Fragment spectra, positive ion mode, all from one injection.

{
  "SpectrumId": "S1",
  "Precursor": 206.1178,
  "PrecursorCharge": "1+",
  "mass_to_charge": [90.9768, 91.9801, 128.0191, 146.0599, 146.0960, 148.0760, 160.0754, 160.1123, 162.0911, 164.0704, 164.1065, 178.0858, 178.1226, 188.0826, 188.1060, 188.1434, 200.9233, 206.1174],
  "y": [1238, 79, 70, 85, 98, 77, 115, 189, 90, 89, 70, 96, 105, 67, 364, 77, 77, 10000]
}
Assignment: Mass differences fit CH2O2 to 160.1123. Composition C12H16NO2+; not identified further. Eluted at 75 s.

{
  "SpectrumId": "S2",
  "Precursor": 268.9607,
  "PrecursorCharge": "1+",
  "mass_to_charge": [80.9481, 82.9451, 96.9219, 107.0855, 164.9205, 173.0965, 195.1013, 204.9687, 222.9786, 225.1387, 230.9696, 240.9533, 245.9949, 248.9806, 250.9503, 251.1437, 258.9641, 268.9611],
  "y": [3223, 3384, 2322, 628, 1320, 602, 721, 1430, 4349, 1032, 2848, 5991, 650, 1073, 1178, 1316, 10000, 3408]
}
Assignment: Likely inorganic or metal-containing ion. Confidence 0.65. Eluted at 78 s.

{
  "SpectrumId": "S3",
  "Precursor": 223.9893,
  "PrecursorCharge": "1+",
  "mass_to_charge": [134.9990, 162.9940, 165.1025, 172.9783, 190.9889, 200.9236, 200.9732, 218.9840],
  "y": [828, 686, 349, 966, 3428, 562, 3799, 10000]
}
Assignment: Likely metal adduct ion. Confidence 0.58. Eluted at 78 s.

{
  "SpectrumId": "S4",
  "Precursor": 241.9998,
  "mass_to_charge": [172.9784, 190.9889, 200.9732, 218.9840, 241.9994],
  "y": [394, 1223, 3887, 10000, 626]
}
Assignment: Likely inorganic or metal-containing ion. Confidence 0.80. Eluted at 79 s.

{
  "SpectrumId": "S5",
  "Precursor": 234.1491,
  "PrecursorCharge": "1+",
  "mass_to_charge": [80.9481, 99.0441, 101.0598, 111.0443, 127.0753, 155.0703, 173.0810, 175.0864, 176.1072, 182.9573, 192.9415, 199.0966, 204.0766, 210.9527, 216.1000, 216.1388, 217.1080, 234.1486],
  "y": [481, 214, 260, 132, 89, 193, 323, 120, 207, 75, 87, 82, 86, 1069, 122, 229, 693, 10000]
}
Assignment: Mass differences fit H2O to 216.1388. Tentative composition C14H20NO2+. A better scan would help confirm this. Eluted at 83 s.

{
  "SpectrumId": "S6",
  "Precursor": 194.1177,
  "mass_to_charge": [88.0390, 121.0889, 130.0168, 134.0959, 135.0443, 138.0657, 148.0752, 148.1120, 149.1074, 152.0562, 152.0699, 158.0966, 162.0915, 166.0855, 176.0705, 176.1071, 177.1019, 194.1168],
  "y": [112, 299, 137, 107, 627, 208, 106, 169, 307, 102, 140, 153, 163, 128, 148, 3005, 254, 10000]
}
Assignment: Mass differences fit H2O to 176.1071, C3H9N to 135.0443. Peaks explained: 176.1071 C11H14NO+, 135.0443 C8H7O2+. Likely formula C11H15NO2 ([M+H]+, ion C11H16NO2+). Confidence 0.82. Eluted at 86 s.

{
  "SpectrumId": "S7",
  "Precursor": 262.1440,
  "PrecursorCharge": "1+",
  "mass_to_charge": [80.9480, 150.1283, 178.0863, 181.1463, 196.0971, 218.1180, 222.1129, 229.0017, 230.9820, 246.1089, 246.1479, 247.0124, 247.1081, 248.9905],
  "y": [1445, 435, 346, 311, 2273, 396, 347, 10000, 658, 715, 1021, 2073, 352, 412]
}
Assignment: Composition C15H20NO3+; not identified further. A better scan would help confirm this. Some main peaks are unassigned, so the spectrum may be mixed. Eluted at 89 s.

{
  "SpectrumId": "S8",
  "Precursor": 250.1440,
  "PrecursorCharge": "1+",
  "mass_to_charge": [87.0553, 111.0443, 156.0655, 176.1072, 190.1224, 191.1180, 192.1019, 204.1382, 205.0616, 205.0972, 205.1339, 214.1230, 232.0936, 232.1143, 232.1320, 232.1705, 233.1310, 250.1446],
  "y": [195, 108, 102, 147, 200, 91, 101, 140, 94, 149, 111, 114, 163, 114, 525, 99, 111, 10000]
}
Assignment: Mass differences fit 2 H2O to 214.1230, CH2O2 to 204.1382, C2H4O2 to 190.1224. Tentative composition C14H20NO3+. Eluted at 90 s.

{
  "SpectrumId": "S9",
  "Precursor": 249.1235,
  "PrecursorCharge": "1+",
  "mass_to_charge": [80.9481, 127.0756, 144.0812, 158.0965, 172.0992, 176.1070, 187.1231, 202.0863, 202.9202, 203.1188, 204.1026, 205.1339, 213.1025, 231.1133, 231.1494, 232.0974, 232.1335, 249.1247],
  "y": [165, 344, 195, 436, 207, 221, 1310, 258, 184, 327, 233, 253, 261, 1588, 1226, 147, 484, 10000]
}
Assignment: Mass differences fit H2O to 231.1133, 2 H2O to 213.1025, CO2 to 205.1339, CH2O2 to 203.1188. Peaks explained: 231.1133 C13H15N2O2+, 187.1231 C12H15N2+. Likely formula C13H16N2O3 ([M+H]+, ion C13H17N2O3+). Confidence 0.82. Eluted at 90 s.

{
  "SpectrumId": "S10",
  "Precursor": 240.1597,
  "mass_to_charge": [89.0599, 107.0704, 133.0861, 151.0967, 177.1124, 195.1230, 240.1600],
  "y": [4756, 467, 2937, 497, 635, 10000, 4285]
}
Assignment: Tentative composition C13H22NO3+. A better scan would help confirm this. Eluted at 90 s.

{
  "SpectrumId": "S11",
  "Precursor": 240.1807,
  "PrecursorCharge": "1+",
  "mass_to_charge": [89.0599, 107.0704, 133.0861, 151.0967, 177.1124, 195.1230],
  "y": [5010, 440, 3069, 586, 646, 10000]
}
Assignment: Mass differences fit C2H7N to 195.1230. Fragment formulas: 195.1230 C8H19O5+, 177.1124 C8H17O4+, 151.0967 C6H15O4+, 107.0704 C4H11O3+, 89.0599 C4H9O2+. Likely 3,6,9,12-Tetraoxatetradecan-1-ol, CCOCCOCCOCCOCCO (C10H22O5, [M+NH4]+). Likely class: Organooxygen compounds. Confidence 0.73. Eluted at 93 s.
Structure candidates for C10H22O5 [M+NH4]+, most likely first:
- 3,6,9,12-Tetraoxatetradecan-1-ol, CCOCCOCCOCCOCCO, p=73%
- other, p=27%

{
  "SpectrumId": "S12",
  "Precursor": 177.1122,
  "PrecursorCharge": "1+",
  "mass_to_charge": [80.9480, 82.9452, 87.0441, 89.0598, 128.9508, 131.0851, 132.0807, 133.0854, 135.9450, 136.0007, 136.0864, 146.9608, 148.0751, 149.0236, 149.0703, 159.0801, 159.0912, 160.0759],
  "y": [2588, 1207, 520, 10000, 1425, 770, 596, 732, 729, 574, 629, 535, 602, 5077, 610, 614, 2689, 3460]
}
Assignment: Fragment formulas: 133.0854 C6H13O3+, 89.0598 C4H9O2+, 87.0441 C4H7O2+. Composition C8H17O4+; not identified further. Eluted at 99 s.

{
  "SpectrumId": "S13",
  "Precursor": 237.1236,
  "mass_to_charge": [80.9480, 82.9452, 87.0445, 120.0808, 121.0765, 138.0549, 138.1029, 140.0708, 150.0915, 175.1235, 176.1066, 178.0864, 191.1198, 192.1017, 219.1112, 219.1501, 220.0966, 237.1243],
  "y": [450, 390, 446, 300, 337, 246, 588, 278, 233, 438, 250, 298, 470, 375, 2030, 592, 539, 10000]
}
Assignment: Mass differences fit NH3 to 220.0966, CH3NO to 192.1017. Peaks explained: 220.0966 C12H14NO3+, 192.1017 C11H14NO2+, 175.1235 C11H15N2+, 87.0445 C4H7O2+. Composition C12H17N2O3+; not identified further. Eluted at 102 s.

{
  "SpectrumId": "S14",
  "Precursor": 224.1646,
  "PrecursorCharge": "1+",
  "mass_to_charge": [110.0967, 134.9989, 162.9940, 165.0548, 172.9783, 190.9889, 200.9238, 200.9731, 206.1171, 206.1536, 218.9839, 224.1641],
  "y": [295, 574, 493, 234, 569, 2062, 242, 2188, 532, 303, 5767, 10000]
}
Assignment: Assigned ions: 206.1536 C13H20NO+, 110.0967 C7H12N+. Tentative composition C13H22NO2+. Eluted at 104 s.

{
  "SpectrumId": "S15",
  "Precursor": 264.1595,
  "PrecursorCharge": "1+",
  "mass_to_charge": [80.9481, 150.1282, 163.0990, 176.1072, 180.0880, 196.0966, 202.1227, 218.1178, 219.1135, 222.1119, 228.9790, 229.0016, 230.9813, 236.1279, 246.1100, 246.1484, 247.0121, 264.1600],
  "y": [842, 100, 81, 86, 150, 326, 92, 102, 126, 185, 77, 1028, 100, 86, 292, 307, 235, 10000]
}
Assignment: Mass differences fit H2O to 246.1484, C3H6 to 222.1119, C5H8 to 196.0966. Fragment formulas: 246.1484 C15H20NO2+, 222.1119 C12H16NO3+, 196.0966 C10H14NO3+. Tentative composition C15H22NO3+. Eluted at 106 s.

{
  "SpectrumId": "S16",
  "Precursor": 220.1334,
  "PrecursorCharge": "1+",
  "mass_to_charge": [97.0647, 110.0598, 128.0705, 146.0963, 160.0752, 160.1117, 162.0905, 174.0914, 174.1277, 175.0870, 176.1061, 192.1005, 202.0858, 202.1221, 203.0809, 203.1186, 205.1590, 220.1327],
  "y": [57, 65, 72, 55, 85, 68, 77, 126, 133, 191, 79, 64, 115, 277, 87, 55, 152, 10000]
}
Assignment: Mass differences fit H2O to 202.1221, CH2O2 to 174.1277, C2H6O to 174.0914, C2H4O2 to 160.1117. Fragments: 202.1221 C13H16NO+, 174.1277 C12H16N+. Likely formula C13H17NO2 ([M+H]+, ion C13H18NO2+). Confidence 0.73. Eluted at 108 s.

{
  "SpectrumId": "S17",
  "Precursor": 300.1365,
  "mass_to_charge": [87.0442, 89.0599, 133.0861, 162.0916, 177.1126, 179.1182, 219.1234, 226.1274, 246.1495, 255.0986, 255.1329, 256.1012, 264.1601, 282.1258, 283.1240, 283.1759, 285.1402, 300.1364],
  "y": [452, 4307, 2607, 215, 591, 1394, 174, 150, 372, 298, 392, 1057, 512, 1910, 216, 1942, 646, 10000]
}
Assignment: Mass differences fit H2O to 282.1258, HCl to 264.1601. Low-mass fragments fit 133.0861 C6H13O3+, 89.0599 C4H9O2+, 87.0442 C4H7O2+. Possible markers: 133.0861 (polyethylene glycol unit), 89.0599 (polyethylene glycol unit). Eluted at 113 s.

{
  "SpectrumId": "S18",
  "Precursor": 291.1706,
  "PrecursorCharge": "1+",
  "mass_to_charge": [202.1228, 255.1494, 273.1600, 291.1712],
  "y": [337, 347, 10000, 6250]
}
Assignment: Mass differences fit H2O to 273.1600. Tentatively Procaterol, CCC(NC(C)C)C(O)c1ccc(O)c2nc(O)ccc12 or a related isomer (C16H22N2O3, [M+H]+). Confidence 0.63. Eluted at 115 s.
Structure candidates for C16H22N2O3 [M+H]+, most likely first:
- Procaterol, CCC(NC(C)C)C(O)c1ccc(O)c2nc(O)ccc12, p=39%
- CC1CC23NC4CCN2C(=O)CCC32C(CC(=O)C42)C1O (in silico), p=3%
- other, p=58%

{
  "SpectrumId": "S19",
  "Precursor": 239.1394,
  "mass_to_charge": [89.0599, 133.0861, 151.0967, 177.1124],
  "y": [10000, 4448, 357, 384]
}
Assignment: Likely formula C12H18N2O3 ([M+H]+, ion C12H19N2O3+). Confidence 0.86. Eluted at 119 s.
Structure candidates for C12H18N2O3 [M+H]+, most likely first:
- Secobarbital, C=CCC1(C(C)CCC)C(O)=NC(=O)N=C1O, p=15%
- other, p=85%

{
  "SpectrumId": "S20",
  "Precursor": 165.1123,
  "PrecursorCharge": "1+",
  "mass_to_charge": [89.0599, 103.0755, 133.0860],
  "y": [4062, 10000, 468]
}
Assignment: Likely Triethylene glycol monomethyl ether, COCCOCCOCCO (C7H16O4, [M+H]+). Confidence 0.73. Eluted at 128 s.
Structure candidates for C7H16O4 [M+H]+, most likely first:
- Triethylene glycol monomethyl ether, COCCOCCOCCO, p=73%
- other, p=27%

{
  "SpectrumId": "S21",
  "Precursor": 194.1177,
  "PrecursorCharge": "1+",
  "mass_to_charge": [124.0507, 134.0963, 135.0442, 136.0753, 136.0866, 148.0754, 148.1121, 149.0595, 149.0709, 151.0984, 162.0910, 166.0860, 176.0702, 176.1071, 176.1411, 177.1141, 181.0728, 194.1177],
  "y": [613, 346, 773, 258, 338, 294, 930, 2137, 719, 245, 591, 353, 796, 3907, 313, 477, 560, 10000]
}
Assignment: Mass differences fit H2O to 176.1071, C2H7N to 149.0595, CH2O2 to 148.1121, C3H9N to 135.0442. Likely formula C11H15NO2 ([M+H]+, ion C11H16NO2+). Confidence 0.85. Eluted at 129 s.

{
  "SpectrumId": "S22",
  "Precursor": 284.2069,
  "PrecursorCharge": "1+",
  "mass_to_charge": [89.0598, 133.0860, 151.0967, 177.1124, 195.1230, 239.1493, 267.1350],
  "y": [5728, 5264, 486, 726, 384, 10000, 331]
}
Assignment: Mass differences fit C2H7N to 239.1493. [M+NH4]+ of C12H26O6; best candidate, uncertain: 3,6,9,12,15-Pentaoxaheptadecan-1-ol, CCOCCOCCOCCOCCOCCO. Likely class: Organooxygen compounds. Confidence 0.55. Eluted at 136 s.
Structure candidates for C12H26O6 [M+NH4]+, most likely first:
- 3,6,9,12,15-Pentaoxaheptadecan-1-ol, CCOCCOCCOCCOCCOCCO, p=55%
- other, p=45%

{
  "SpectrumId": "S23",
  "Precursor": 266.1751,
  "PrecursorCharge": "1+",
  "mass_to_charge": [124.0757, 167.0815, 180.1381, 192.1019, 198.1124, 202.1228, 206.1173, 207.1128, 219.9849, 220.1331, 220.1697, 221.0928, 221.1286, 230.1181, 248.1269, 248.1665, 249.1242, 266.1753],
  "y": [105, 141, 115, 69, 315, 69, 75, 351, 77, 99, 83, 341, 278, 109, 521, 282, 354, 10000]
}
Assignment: Mass differences fit CH2O2 to 220.1697, C2H6O to 220.1331, C5H8 to 198.1124. Tentative composition C15H24NO3+. A better scan would help confirm this. Eluted at 137 s.

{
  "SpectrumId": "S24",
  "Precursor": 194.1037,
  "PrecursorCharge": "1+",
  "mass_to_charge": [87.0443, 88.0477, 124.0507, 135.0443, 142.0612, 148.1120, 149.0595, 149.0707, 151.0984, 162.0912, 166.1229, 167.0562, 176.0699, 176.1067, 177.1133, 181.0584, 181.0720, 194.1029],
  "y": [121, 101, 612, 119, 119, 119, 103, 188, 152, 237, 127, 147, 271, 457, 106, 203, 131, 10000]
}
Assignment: Mass differences fit HNCO to 151.0984. Fragments: 151.0984 C7H11N4+, 124.0507 C5H6N3O+. Likely formula C8H11N5O ([M+H]+, ion C8H12N5O+). Eluted at 140 s.

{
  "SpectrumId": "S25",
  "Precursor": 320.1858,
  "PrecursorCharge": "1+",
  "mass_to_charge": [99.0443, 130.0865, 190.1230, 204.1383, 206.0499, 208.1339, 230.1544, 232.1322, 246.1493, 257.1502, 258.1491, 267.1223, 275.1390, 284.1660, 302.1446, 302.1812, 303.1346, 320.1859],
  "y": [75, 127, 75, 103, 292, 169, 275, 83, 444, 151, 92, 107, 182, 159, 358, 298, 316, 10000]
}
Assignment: Fragment formulas: 246.1493 C15H20NO2+, 230.1544 C15H20NO+. Likely formula C18H25NO4 ([M+H]+, ion C18H26NO4+). Confidence 0.72. Eluted at 140 s.

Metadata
Source given for the study: Ocean Environmental Samples
MS platform: Q Exactive
Study design: Environmental ocean samples from the California Current Ecosystem P2107 cruise were analysed by untargeted LC-MS as part of a colimitation study. Runs include field samples, blanks, pooled QC and domoic acid-related standards.
Method: Q Exactive
Study: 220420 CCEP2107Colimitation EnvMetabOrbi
Tags: Ocean
